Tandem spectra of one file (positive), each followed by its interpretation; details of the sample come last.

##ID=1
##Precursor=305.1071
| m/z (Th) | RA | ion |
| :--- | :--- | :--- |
| 96.9459 | 27 |  |
| 98.9405 | 5 |  |
| 100.0153 | 56 |  |
| 108.9973 | 6 |  |
| 114.9591 | 76 |  |
| 117.0684 | 5 | C9H9+ (C3H13N2O3PS lost) |
| 153.1127 | 6 |  |
| 155.9861 | 6 | C2H7NO3PS+ (C10H15N lost) |
| 169.0772 | 10 |  |
| 305.1078 | 100 | C12H22N2O3PS+ (precursor) |
Call: [M+H]+ of C12H21N2O3PS; best candidate, uncertain: diazinon, CCOP(=S)(OCC)Oc1cc(C)nc(C(C)C)n1. Likely class: Carboxylic acids and derivatives. Retention time: 1389 s.
Possible structures for C12H21N2O3PS [M+H]+ (probability): diazinon, CCOP(=S)(OCC)Oc1cc(C)nc(C(C)C)n1 (0.61); CCCc1cc(OP(=S)(OCC)OCC)nc(C)n1 (0.03); none of these (0.36)

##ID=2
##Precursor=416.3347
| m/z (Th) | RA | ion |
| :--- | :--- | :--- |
| 102.0522 | 71 |  |
| 120.0636 | 100 | C4H10NO3+ |
| 279.2728 | 10 |  |
| 302.1038 | 18 |  |
| 352.3322 | 12 |  |
| 380.3123 | 17 | C23H42NO3+ (2 H2O lost) |
| 381.3186 | 12 |  |
| 398.3227 | 69 | C23H44NO4+ (H2O lost) |
| 399.3338 | 12 |  |
| 414.3879 | 12 |  |
Call: Ion C23H46NO5+, likely [M+H]+ of C23H45NO5; structure open. Retention time: 1340 s.
Possible structures for C23H45NO5 [M+H]+ (probability): CCCCCCCCCCCCCCCCC(O)CC(=O)NC(C(=O)O)C(C)O (in silico) (0.11); none of these (0.89)

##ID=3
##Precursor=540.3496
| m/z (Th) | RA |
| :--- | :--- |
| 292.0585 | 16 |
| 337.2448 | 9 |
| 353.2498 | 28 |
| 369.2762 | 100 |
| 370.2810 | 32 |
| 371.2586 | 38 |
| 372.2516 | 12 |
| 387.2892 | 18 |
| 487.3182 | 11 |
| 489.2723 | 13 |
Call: Tentative composition C29H50NO8+. Some main peaks are unassigned, so the spectrum may be mixed. Retention time: 1324 s.

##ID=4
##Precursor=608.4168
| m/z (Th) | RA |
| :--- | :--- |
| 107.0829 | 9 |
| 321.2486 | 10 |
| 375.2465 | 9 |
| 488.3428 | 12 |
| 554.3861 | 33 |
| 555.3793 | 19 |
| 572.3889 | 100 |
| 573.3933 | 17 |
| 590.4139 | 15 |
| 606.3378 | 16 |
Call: Losses from the precursor: 3 H2O to 554.3861. No confident formula. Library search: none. Retention time: 1293 s.

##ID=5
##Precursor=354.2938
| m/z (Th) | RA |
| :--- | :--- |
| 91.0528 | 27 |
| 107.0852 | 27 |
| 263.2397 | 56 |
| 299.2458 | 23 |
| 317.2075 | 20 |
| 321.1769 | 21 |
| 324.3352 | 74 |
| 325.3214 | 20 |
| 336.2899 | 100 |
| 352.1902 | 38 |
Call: No confident formula. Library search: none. Retention time: 1328 s.

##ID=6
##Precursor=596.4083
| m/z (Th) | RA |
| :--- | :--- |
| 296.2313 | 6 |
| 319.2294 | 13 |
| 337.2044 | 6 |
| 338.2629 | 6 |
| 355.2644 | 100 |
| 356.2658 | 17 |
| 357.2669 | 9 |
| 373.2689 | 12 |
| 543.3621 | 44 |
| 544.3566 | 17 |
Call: Candidate ion formulas, none certain: C40H54NO3+ (score 0.25, explains 86%). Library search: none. Retention time: 1330 s.

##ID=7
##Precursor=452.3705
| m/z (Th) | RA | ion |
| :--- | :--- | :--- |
| 105.0680 | 33 | C8H9+ |
| 363.3071 | 76 | C27H39+ (H11NO4 lost) |
| 364.3046 | 23 |  |
| 381.3095 | 100 | C27H41O+ (H9NO3 lost) |
| 382.3127 | 43 |  |
| 383.3209 | 28 |  |
| 399.3244 | 53 | C27H43O2+ (2 H2O + NH3 lost) |
| 414.2895 | 27 |  |
| 417.3278 | 25 |  |
| 450.3179 | 21 |  |
Call: Tentative composition C27H50NO4+. Likely class: Steroids and steroid derivatives. Retention time: 1234 s.

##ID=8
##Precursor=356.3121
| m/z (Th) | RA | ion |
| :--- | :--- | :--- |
| 119.0861 | 3 |  |
| 121.0923 | 3 |  |
| 305.2517 | 3 |  |
| 320.2926 | 34 | C21H38NO+ (2 H2O lost) |
| 321.2937 | 8 |  |
| 322.2924 | 3 |  |
| 338.3019 | 100 | C21H40NO2+ (H2O lost) |
| 339.3068 | 20 |  |
Call: Ion C21H42NO3+, likely [M+H]+ of C21H41NO3; structure open. Retention time: 1252 s.

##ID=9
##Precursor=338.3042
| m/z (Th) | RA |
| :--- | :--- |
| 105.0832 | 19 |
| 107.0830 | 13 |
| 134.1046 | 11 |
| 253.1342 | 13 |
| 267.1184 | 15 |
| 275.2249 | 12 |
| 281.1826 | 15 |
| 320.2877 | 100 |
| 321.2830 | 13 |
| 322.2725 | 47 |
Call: Tentative composition C21H40NO2+. Another ion of the same compound would help confirm this. Some main peaks are unassigned, so the spectrum may be mixed. Retention time: 1251 s.

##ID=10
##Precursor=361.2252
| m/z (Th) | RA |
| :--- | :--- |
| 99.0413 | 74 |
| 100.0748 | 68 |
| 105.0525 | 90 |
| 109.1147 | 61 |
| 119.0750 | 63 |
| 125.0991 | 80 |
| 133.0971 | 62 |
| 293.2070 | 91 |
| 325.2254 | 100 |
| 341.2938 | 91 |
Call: By mass alone: 105.0525 C4H9O3+. No confident formula. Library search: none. Retention time: 1338 s.

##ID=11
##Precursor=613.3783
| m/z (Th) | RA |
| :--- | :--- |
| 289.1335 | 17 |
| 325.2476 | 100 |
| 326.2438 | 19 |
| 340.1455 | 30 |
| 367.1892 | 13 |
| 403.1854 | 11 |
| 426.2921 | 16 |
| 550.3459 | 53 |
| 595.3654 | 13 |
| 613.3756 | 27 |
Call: Losses from the precursor: H2O to 595.3654. Candidate ion formulas, none certain: C30H53N4O9+ (score 0.19, explains 97%). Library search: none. Retention time: 1307 s.

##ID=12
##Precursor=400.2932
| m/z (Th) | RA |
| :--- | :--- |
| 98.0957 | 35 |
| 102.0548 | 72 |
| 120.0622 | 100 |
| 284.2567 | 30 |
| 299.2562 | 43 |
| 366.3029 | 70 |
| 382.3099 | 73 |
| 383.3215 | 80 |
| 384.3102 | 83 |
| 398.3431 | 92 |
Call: Losses from the precursor: H2S to 366.3029. By mass alone: 102.0548 C4H8NO2+, 98.0957 C6H12N+. No confident formula. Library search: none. Retention time: 1279 s.

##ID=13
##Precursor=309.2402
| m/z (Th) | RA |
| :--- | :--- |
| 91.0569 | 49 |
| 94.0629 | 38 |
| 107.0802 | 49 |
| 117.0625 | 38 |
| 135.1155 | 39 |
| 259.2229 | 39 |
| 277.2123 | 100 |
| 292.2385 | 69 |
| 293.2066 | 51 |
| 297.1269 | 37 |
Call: Losses from the precursor: CH4O to 277.2123. No confident formula. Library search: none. Retention time: 1318 s.

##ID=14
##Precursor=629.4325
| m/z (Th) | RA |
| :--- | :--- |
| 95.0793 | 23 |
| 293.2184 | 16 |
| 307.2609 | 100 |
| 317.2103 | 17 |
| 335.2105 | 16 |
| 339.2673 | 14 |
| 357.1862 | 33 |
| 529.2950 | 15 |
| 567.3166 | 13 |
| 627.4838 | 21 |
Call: No confident formula. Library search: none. Retention time: 1371 s.

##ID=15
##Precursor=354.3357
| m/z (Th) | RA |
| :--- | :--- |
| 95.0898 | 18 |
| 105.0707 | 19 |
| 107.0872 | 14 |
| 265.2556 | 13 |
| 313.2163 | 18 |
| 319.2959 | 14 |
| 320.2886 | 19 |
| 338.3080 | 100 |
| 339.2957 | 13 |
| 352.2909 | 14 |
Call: Tentative composition C22H44NO2+. Another ion of the same compound would help confirm this. Retention time: 1392 s.

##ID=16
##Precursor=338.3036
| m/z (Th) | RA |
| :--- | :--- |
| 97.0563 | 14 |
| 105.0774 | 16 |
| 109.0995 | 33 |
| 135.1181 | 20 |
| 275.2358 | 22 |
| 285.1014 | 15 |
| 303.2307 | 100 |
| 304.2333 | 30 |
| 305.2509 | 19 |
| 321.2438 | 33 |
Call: Tentative composition C21H40NO2+. Another ion of the same compound would help confirm this. Some main peaks are unassigned, so the spectrum may be mixed. Retention time: 1360 s.

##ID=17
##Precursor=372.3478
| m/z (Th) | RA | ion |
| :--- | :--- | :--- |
| 91.0462 | 9 |  |
| 107.0758 | 11 |  |
| 283.2594 | 81 | C18H35O2+ (C4H11NO lost) |
| 284.2659 | 17 |  |
| 310.3001 | 13 |  |
| 317.2898 | 8 |  |
| 337.1795 | 9 |  |
| 352.3433 | 8 |  |
| 370.3993 | 9 |  |
| 372.3486 | 100 | C22H46NO3+ (precursor) |
Call: Tentative composition C22H46NO3+. A better scan would help confirm this. Retention time: 1264 s.

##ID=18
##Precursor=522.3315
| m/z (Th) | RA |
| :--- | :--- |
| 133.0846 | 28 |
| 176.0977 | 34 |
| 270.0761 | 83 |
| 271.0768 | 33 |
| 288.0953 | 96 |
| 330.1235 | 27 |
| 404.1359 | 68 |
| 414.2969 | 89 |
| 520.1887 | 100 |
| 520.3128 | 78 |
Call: No confident formula. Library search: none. Retention time: 1346 s.

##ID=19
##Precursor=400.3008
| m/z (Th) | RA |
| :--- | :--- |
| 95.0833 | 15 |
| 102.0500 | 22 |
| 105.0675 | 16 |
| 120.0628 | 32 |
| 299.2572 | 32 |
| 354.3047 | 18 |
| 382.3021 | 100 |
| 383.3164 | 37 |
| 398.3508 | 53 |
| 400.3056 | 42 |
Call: No confident formula. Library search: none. Retention time: 1275 s.

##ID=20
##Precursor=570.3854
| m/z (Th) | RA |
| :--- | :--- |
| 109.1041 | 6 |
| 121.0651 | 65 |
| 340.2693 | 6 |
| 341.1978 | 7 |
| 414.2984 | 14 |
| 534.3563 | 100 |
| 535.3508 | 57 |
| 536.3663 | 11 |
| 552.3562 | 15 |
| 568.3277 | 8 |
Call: Losses from the precursor: H2O + NH3 to 535.3508. No confident formula. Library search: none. Retention time: 1240 s.

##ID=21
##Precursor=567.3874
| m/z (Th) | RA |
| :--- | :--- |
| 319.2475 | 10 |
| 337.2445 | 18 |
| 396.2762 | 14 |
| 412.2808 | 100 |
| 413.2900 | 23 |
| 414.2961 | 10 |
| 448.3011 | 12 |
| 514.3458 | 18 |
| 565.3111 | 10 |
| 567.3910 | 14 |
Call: No confident formula. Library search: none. Retention time: 1260 s.

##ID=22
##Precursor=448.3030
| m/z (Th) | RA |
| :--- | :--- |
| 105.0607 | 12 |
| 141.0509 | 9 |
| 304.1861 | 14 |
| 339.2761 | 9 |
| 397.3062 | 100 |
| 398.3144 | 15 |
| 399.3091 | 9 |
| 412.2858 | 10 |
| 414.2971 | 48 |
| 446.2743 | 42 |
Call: Losses from the precursor: 2 H2O to 412.2858. No confident formula. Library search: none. Retention time: 1258 s.

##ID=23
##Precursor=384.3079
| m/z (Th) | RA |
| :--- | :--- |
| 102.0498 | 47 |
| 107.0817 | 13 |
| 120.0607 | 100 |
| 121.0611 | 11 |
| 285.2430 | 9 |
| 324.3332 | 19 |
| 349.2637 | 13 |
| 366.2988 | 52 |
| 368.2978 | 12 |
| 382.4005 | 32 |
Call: Ion formula C22H42NO4+; adduct and structure open. Some main peaks are unassigned, so the spectrum may be mixed. Retention time: 1298 s.

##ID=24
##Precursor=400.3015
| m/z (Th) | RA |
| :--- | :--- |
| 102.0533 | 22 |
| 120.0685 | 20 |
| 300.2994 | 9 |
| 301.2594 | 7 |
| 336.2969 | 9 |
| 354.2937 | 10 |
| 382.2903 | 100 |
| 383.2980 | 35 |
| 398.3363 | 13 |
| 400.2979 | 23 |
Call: Losses from the precursor: H2O to 382.2903, CH2O2 to 354.2937. By mass alone: 102.0533 C4H8NO2+. No confident formula. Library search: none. Retention time: 1348 s.

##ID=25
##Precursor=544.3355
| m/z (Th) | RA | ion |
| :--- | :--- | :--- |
| 104.1047 | 39 | C5H14NO+ |
| 292.0472 | 7 |  |
| 307.2621 | 17 |  |
| 308.2690 | 9 |  |
| 485.2626 | 98 | C23H43NaO7P+ (C3H9N lost) |
| 486.2621 | 23 | C22H42NNaO7P+ (C4H10 lost) |
| 487.2779 | 5 | C23H45NaO7P+ (C3H7N lost) |
| 542.1970 | 6 |  |
| 542.3497 | 10 |  |
| 544.3393 | 100 | C26H52NNaO7P+ (precursor) |
Call: Probably LPC 18:1, C26H52NO7P, as [M+Na]+. Retention time: 1386 s.

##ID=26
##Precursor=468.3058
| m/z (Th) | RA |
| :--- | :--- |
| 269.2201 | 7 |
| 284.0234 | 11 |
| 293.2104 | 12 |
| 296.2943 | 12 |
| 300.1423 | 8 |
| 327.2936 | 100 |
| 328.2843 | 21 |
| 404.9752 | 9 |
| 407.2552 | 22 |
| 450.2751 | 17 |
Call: Ion formula C22H47NO7P+; adduct and structure open. Some main peaks are unassigned, so the spectrum may be mixed. Retention time: 1395 s.

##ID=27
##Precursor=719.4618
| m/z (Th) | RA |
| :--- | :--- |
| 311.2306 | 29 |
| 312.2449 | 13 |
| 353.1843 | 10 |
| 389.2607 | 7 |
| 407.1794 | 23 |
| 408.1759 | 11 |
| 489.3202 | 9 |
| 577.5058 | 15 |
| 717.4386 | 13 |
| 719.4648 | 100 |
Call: No confident formula. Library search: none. Retention time: 1359 s.

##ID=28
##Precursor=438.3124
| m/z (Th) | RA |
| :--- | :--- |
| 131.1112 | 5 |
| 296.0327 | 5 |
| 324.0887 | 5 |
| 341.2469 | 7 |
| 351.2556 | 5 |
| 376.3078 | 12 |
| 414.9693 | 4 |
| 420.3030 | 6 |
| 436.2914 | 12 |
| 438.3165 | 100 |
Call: Tentative composition C23H45NNaO5+. Another ion of the same compound would help confirm this. Retention time: 1338 s.

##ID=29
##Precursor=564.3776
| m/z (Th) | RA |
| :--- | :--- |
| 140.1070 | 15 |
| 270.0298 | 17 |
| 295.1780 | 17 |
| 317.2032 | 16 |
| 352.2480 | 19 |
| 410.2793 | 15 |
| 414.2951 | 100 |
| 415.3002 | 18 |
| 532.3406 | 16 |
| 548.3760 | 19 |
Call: Candidate ion formulas, none certain: C34H50N3O4+ (score 0.14, explains 91%). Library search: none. Retention time: 1353 s.

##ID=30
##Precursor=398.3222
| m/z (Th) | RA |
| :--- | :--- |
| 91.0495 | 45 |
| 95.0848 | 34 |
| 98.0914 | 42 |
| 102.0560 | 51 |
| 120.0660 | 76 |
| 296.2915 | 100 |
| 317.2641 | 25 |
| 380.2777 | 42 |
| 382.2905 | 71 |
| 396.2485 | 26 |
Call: By mass alone: 102.0560 C4H8NO2+. Candidate ion formulas, none certain: C23H44NO4+ (score 0.33, explains 44%). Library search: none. Retention time: 1312 s.

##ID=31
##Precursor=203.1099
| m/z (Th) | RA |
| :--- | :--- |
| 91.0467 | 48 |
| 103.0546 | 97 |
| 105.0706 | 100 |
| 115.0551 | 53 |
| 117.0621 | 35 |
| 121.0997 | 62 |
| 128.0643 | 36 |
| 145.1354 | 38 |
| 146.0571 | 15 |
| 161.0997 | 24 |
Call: Losses from the precursor: C2H2O to 161.0997. Candidate ion formulas, none certain: C10H19O2S+ (score 0.32, explains 56%). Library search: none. Retention time: 1413 s.

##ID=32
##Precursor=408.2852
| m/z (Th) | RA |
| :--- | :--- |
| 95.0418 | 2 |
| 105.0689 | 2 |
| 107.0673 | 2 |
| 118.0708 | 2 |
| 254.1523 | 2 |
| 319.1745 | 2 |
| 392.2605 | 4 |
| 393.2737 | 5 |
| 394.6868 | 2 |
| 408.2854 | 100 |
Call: No confident formula. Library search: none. Retention time: 1294 s.

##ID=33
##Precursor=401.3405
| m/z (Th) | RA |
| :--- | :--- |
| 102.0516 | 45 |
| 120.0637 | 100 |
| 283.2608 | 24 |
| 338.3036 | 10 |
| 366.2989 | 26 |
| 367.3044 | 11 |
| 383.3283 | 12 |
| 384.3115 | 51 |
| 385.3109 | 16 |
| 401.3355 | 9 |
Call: Losses from the precursor: NH3 to 384.3115, H2O to 383.3283. By mass alone: 120.0637 C4H10NO3+. No confident formula. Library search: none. Retention time: 1239 s.

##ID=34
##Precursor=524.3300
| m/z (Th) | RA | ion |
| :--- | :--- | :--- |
| 114.0890 | 100 | C6H12NO+ |
| 115.0922 | 14 |  |
| 286.0937 | 9 |  |
| 313.2737 | 96 | C19H37O3+ |
| 314.2744 | 24 |  |
| 371.2350 | 21 |  |
| 506.3240 | 13 | C25H49NO7P+ (H2O lost) |
| 511.3805 | 37 |  |
| 521.2882 | 11 |  |
| 522.3417 | 19 |  |
Call: [M+H]+ of C25H50NO8P; probably CCCCCCCCCCCCCCCC(=O)OCC(O)COP(=O)(O)OCCNC(=O)CCC or a near isomer. Retention time: 1407 s.
Possible structures for C25H50NO8P [M+H]+ (probability): CCCCCCCCCCCCCCCC(=O)OCC(O)COP(=O)(O)OCCNC(=O)CCC (0.71); none of these (0.29)

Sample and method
Sample origin: Bacillus axarquiensis
MS platform: micrOTOF-Q II
Material: bacterial culture extract
Method: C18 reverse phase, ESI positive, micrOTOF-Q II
Medium: A1 liquid medium
Insecticidal activity class: C
Extract: ethyl acetate
Title: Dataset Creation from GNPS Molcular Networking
